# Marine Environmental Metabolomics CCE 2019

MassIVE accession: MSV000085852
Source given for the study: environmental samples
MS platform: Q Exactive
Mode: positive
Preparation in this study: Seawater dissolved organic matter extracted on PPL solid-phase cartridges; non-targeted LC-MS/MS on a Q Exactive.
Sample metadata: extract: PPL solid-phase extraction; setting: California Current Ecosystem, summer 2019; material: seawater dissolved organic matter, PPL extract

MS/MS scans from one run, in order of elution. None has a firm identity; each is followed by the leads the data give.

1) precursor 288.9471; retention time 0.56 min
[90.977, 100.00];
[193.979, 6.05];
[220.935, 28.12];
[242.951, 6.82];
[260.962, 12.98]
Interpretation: Likely inorganic or metal-containing ion.

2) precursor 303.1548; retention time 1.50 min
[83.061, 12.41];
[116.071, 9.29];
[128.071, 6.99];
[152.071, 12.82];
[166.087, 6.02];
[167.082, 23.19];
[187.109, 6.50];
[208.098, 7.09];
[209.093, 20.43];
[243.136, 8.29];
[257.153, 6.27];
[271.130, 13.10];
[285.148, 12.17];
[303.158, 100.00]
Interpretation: Neutral losses: CH4O to 271.130. Tentative formulas, best first: C13H23N2O6+ (69% of fragment height). Top candidate: [M+H]+ of C13H22N2O6. Assuming C13H23N2O6+: fragment formulas: 271.130 C12H19N2O5+, 209.093 C10H13N2O3+, 208.098 C11H14NO3+, 187.109 C8H15N2O3+, 167.082 C8H11N2O2+, 166.087 C9H12NO2+, 152.071 C8H10NO2+, 128.071 C6H10NO2+, 116.071 C5H10NO2+, 83.061 C4H7N2+.

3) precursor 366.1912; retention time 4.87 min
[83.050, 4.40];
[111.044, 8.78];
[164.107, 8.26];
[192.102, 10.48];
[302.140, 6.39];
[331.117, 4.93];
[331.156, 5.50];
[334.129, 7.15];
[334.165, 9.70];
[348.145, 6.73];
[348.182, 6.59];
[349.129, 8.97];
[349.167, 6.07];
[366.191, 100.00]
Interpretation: Ion C19H28NO6+, likely [M+H]+ of C19H27NO6; structure open.
Peak formulas, by exact mass: 366.191 C19H28NO6+ (precursor); 349.167 C19H25O6+ loss of NH3; 348.182 C19H26NO5+ loss of H2O; 334.165 C18H24NO5+ loss of CH4O; 331.156 C19H23O5+ loss of H2O + NH3; 302.140 C17H20NO4+ loss of C2H8O2; 192.102 C11H14NO2+ loss of C8H14O4; 164.107 C10H14NO+; 111.044 C6H7O2+; 83.050 C5H7O+

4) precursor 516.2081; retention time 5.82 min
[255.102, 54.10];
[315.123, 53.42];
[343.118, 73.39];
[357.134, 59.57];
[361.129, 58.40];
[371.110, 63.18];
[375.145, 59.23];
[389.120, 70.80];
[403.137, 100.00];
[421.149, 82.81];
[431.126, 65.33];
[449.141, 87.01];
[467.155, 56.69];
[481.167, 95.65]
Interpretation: Tentative composition C23H34NO12+.

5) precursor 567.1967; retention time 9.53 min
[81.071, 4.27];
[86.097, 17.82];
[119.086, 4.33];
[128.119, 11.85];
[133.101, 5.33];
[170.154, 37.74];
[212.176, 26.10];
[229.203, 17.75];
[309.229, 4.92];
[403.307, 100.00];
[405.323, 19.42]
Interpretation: Low-mass fragments fit 133.101 C10H13+, 128.119 C6H14N3+, 86.097 C5H12N+. Commonly read as 86.097 (leucine or isoleucine immonium), though other structures fit. Tentative formulas, best first: C22H36BrN10OS+ (93% of fragment height).

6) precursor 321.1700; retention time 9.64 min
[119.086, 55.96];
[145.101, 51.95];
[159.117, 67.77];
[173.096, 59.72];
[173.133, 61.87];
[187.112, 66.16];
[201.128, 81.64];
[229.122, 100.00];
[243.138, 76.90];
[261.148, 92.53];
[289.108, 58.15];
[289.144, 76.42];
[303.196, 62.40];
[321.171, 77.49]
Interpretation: Ion C18H25O5+, likely [M+H]+ of C18H24O5; structure open.
Peak formulas, by exact mass: 321.171 C18H25O5+ (precursor); 289.144 C17H21O4+ loss of CH4O; 243.138 C16H19O2+ loss of C2H6O3; 229.122 C15H17O2+ loss of C3H8O3; 201.128 C14H17O+ loss of C4H8O4; 187.112 C13H15O+ loss of C5H10O4; 173.133 C13H17+ loss of C5H8O5; 173.096 C12H13O+ loss of C6H12O4; 159.117 C12H15+ loss of C6H10O5; 145.101 C11H13+ loss of C7H12O5; 119.086 C9H11+

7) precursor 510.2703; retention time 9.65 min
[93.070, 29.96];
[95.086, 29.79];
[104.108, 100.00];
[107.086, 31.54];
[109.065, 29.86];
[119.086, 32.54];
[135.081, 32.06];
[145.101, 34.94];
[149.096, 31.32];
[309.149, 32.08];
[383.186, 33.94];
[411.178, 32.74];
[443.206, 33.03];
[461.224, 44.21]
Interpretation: Tentative composition C26H40NO9+.
Peak formulas, by exact mass: 383.186 C23H27O5+ loss of C3H13NO4; 149.096 C10H13O+; 145.101 C11H13+; 135.081 C9H11O+; 119.086 C9H11+; 109.065 C7H9O+; 107.086 C8H11+; 95.086 C7H11+; 93.070 C7H9+

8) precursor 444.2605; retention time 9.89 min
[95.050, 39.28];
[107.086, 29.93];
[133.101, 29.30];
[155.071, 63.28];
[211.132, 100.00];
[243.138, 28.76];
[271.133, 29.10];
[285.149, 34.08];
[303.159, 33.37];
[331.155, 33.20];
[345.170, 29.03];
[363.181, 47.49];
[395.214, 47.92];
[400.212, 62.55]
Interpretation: Low-mass fragments fit 155.071 C8H11O3+, 133.101 C10H13+, 107.086 C8H11+, 95.050 C6H7O+.

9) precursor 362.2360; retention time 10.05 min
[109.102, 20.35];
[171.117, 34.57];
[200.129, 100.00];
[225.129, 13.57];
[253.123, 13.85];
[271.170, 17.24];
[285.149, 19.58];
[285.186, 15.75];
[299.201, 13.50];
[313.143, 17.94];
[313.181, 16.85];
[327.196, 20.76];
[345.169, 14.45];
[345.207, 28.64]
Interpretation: Low-mass fragments fit 171.117 C13H15+, 109.102 C8H13+. Tentative formulas, best first: C18H36NO4S+ (31% of fragment height).

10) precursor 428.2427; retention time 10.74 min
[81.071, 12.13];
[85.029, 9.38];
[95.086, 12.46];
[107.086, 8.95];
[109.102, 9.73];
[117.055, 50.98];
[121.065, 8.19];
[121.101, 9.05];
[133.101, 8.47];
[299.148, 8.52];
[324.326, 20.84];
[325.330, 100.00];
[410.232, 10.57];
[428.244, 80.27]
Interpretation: Low-mass fragments fit 133.101 C10H13+, 121.101 C9H13+, 121.065 C8H9O+, 117.055 C5H9O3+, 109.102 C8H13+, 107.086 C8H11+, 95.086 C7H11+, 85.029 C4H5O2+, 81.071 C6H9+.

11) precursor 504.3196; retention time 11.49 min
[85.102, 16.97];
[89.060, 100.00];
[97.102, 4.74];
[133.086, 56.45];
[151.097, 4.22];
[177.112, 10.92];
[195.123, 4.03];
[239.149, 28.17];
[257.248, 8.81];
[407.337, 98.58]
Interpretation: [M+NH4]+ of C22H46O9S; probably C12-alkyl-5-ethoxy-sulfate, CCCCCCCCCCCCOCCOCCOCCOCCOCCOS(=O)(=O)O or a near isomer. Class: Organic sulfuric acids and derivatives.
Peak formulas, by exact mass: 407.337 C22H47O6+ loss of H3NO3S; 257.248 C16H33O2+; 239.149 C10H23O6+; 195.123 C8H19O5+; 177.112 C8H17O4+; 151.097 C6H15O4+; 133.086 C6H13O3+; 97.102 C7H13+; 89.060 C4H9O2+; 85.102 C6H13+
Ranked candidates for C22H46O9S [M+NH4]+: C12-alkyl-5-ethoxy-sulfate, CCCCCCCCCCCCOCCOCCOCCOCCOCCOS(=O)(=O)O 0.74; none of these 0.26

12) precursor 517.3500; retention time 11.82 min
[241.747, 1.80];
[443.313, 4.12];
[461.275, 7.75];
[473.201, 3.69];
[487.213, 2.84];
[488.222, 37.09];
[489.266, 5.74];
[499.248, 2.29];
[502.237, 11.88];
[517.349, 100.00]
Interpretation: Ion formula C29H50NaO6+; adduct and structure open. This ion alone may not settle the call.
